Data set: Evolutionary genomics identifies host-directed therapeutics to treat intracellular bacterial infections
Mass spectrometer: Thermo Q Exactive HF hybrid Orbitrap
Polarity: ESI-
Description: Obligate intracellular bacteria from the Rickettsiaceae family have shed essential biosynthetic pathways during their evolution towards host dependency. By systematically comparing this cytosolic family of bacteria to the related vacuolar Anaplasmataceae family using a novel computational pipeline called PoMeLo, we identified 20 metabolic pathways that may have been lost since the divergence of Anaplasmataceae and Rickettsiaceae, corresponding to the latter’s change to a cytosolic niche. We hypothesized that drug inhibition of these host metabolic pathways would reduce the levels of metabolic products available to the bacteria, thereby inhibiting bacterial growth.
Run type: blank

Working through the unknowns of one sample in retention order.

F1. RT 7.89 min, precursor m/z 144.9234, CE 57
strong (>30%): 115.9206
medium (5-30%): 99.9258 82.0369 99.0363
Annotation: Likely inorganic or metal-containing ion.

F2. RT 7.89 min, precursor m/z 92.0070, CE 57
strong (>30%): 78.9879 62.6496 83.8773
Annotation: Best ion formula, uncertain: C2H3O4-. What was isolated is the M+1 isotope of that ion.

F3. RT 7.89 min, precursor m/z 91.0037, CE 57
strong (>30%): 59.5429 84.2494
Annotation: Best ion formula, uncertain: C2H3O4-. A better scan would help confirm this. Some main peaks are unassigned, so the spectrum may be mixed.

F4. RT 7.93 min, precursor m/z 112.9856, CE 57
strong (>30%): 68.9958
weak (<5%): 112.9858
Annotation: Tentatively Trifluoroacetic acid, O=C(O)C(F)(F)F (C2HF3O2, [M-H]-). Likely class: Carboxylic acids and derivatives. A better scan would help confirm this.
Assigned peaks: 68.9958: CF3- (loss of CO2) | 112.9858: precursor
Structure candidates for C2HF3O2 [M-H]-, most likely first: 0.54 Trifluoroacetic acid, O=C(O)C(F)(F)F | 0.09 2,2-difluoro-2-hydroxyacetyl fluoride, O=C(F)C(O)(F)F | 0.04 3,3,4-trifluorodioxetane, FC1OOC1(F)F | 0.33 something else

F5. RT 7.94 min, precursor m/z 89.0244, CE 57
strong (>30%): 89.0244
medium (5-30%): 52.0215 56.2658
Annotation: Ion formula C3H5O3-; adduct and structure open. A better scan would help confirm this.

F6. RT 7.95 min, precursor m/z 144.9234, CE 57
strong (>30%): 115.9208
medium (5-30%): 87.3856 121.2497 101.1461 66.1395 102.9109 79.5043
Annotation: Likely inorganic or metal-containing ion. A better scan would help confirm this.

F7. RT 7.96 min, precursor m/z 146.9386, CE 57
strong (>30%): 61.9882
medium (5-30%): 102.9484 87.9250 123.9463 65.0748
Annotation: Likely inorganic or metal-containing ion. The spectrum may be mixed.

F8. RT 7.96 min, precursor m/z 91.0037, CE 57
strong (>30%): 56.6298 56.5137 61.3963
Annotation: Best ion formula, uncertain: C2H3O4-. A better scan would help confirm this. Some main peaks are unassigned, so the spectrum may be mixed.

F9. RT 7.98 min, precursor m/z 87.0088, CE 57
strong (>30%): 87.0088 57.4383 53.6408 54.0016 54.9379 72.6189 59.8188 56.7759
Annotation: Best ion formula, uncertain: C3H3O3-. A better scan would help confirm this. Some main peaks are unassigned, so the spectrum may be mixed.

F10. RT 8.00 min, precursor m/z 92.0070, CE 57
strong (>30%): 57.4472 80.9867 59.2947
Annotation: Best ion formula, uncertain: C2H3O4-. What was isolated is the M+1 isotope of that ion.

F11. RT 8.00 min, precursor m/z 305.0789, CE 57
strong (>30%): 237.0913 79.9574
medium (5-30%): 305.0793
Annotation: Tentatively 4-(2-Hydroxyethyl)-1-piperazineethanesulfonic acid, O=S(=O)(O)CCN1CCN(CCO)CC1 (C8H18N2O4S, [M-H+HCOONa]-). This ion alone may not settle the call.
Assigned peaks: 237.0913: C8H17N2O4S- (loss of CHNaO2) | 305.0793: precursor

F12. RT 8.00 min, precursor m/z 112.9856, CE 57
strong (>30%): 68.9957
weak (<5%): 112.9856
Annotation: Likely formula C2HF3O2 ([M-H]-, ion C2F3O2-). A better scan would help confirm this.
Assigned peaks: 68.9957: CF3- (loss of CO2) | 112.9856: precursor
Structure candidates for C2HF3O2 [M-H]-, most likely first: 0.46 Trifluoroacetic acid, O=C(O)C(F)(F)F | 0.13 2,2-difluoro-2-hydroxyacetyl fluoride, O=C(F)C(O)(F)F | 0.03 fluoro 2,2-difluoroacetate, O=C(OF)C(F)F | 0.38 something else

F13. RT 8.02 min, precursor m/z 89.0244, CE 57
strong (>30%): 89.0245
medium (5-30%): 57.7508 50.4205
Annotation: Best ion formula, uncertain: C3H5O3-. A better scan would help confirm this.

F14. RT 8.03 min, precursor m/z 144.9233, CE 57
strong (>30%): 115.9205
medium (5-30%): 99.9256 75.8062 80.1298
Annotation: Likely inorganic or metal-containing ion.

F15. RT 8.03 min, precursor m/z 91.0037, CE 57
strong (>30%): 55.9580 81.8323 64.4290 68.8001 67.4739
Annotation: Best ion formula, uncertain: C2H3O4-. A better scan would help confirm this. Some main peaks are unassigned, so the spectrum may be mixed.

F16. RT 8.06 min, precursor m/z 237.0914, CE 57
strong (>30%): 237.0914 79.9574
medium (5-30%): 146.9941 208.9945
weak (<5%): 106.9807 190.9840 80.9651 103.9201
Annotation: Tentatively 4-(2-Hydroxyethyl)-1-piperazineethanesulfonic acid, O=S(=O)(O)CCN1CCN(CCO)CC1 (C8H18N2O4S, [M-H]-).
Assigned peaks: 106.9807: C2H3O3S- (loss of C6H14N2O) | 237.0914: precursor
Structure candidates for C8H18N2O4S [M-H]-, most likely first: 0.60 4-(2-Hydroxyethyl)-1-piperazineethanesulfonic acid, O=S(=O)(O)CCN1CCN(CCO)CC1 | 0.40 something else

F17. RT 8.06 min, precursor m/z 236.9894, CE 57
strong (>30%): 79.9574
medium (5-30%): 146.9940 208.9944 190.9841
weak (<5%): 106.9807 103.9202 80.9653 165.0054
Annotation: Best ion formula, uncertain: C7H9O5S2-. The spectrum may be mixed.
Assigned peaks: 106.9807: C2H3O3S- (loss of C5H6O2S) | 146.9940: C5H7OS2- (loss of C2H2O4) | 190.9841: C6H7O3S2- (loss of CH2O2) | 208.9944: C6H9O4S2- (loss of CO)

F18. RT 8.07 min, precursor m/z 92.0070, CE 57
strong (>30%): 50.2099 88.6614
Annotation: Best ion formula, uncertain: C2H3O4-. What was isolated is the M+1 isotope of that ion.

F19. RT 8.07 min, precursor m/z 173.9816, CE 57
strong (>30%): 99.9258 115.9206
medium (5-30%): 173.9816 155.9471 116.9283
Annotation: Likely inorganic or metal-containing ion.

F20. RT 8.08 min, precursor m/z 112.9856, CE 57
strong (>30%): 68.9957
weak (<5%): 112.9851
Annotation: [M-H]- of C2HF3O2, probably Trifluoroacetic acid, O=C(O)C(F)(F)F. Likely class: Carboxylic acids and derivatives. A better scan would help confirm this.
Assigned peaks: 68.9957: CF3- (loss of CO2) | 112.9851: precursor
Structure candidates for C2HF3O2 [M-H]-, most likely first: 0.77 Trifluoroacetic acid, O=C(O)C(F)(F)F | 0.23 something else

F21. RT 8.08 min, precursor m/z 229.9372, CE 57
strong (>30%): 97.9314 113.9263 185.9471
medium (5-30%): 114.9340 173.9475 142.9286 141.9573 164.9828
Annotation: Likely inorganic or metal-containing ion.

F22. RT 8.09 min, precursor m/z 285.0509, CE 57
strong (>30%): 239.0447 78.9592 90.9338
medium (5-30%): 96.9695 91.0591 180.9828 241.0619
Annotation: Precursor loses CO2 to 241.0619, CH2O2 to 239.0447.
